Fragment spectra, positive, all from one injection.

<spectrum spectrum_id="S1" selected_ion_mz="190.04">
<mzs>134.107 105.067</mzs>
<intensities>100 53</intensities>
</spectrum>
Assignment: Reads as inorganic or metal-containing ion. This scan alone may not settle the call. Retention 824 s.

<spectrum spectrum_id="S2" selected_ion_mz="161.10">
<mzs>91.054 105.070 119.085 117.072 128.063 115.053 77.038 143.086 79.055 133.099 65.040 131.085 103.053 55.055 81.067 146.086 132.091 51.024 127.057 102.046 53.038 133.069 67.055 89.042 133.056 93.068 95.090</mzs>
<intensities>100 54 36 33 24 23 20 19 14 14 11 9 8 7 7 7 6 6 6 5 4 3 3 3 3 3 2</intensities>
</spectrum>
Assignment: No confident match or formula. The spectrum may be mixed. Retention 825 s.

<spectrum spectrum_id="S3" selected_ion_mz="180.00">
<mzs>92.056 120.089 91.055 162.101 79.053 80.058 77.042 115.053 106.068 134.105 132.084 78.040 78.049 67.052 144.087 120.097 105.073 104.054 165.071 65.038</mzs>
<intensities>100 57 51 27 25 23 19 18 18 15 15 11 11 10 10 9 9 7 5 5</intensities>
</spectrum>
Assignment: Reads as inorganic or metal-containing ion. This scan alone may not settle the call. Retention 826 s.

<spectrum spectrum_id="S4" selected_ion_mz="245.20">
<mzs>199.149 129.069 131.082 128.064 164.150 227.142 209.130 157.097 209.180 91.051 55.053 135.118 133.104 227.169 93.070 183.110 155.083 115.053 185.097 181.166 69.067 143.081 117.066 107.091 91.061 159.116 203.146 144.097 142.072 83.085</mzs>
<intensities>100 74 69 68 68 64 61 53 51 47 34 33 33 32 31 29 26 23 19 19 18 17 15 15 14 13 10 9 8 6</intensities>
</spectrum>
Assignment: Reads as inorganic or metal-containing ion. This scan alone may not settle the call. Retention 826 s.

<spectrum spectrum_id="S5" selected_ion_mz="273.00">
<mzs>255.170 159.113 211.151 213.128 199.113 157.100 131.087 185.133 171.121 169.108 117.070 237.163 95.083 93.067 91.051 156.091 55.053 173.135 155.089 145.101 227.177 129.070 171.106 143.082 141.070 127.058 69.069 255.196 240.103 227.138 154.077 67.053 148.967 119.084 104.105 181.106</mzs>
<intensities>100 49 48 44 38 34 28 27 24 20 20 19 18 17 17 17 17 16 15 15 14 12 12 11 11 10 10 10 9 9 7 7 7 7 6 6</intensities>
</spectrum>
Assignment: Reads as inorganic or metal-containing ion. This scan alone may not settle the call. Retention 826 s.

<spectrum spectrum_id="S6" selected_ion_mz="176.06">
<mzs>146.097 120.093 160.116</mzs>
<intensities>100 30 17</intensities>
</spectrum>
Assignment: Reads as inorganic or metal-containing ion. This scan alone may not settle the call. Retention 827 s.

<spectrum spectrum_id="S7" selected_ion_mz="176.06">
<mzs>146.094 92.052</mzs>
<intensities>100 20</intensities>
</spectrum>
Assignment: Reads as inorganic or metal-containing ion. This scan alone may not settle the call. Retention 829 s.

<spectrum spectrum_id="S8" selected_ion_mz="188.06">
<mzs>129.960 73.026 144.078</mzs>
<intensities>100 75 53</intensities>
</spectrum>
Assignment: Reads as inorganic or metal-containing ion. This scan alone may not settle the call. Retention 829 s.

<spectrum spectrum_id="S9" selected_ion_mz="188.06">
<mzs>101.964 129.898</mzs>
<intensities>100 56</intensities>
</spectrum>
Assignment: Reads as inorganic or metal-containing ion. This scan alone may not settle the call. Retention 832 s.

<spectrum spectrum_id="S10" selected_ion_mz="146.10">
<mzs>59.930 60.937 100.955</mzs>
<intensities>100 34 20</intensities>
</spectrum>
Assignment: Reads as inorganic or metal-containing ion. This scan alone may not settle the call. Retention 832 s.

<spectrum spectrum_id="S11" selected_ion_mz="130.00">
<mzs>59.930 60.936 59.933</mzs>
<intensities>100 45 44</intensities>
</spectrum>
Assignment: Reads as inorganic or metal-containing ion. This scan alone may not settle the call. Retention 833 s.

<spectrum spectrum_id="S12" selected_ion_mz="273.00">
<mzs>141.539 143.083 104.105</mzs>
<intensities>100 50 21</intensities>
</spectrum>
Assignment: Reads as inorganic or metal-containing ion. This scan alone may not settle the call. Retention 834 s.

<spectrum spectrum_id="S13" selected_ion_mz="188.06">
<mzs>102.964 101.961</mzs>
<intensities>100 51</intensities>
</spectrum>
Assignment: Reads as inorganic or metal-containing ion. This scan alone may not settle the call. Retention 837 s.

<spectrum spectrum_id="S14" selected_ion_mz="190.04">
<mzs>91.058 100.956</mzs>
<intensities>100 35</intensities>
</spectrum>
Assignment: Reads as inorganic or metal-containing ion. This scan alone may not settle the call. Retention 837 s.

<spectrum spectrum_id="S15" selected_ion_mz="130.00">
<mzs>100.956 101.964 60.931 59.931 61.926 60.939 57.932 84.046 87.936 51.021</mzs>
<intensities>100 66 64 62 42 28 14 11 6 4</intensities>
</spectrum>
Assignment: Reads as inorganic or metal-containing ion. Retention 838 s.

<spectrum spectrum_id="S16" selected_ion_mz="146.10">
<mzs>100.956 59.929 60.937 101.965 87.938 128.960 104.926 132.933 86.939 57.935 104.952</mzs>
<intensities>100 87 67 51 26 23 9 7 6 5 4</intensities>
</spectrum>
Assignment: Reads as inorganic or metal-containing ion. Retention 840 s.

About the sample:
Organism or sample type: Mus musculus
MS platform: ABI Sciex 5600 TripleTOF
Study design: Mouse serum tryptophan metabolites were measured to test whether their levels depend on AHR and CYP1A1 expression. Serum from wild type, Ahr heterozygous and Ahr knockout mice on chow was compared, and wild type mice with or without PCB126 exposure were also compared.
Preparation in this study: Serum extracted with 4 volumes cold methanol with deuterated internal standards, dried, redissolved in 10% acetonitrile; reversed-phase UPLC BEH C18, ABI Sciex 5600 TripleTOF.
This injection: treatment: none (chow diet); material: serum; genotype: Ahr heterozygous (Ahr+/-); chromatography: Reversed phase; ACQUITY UPLC BEH C18 (100 x 2.1mm,1.7um)
Study: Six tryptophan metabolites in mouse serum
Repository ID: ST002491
